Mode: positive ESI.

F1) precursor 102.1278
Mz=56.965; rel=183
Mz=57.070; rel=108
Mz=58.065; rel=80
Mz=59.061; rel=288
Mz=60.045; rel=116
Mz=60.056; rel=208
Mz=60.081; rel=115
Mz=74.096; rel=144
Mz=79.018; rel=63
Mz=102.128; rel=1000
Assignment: The ion is C6H16N+. A better scan would help confirm this. Eluted at 1.0 min.

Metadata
Species: Mus musculus
Instrument: Q Exactive
Dataset: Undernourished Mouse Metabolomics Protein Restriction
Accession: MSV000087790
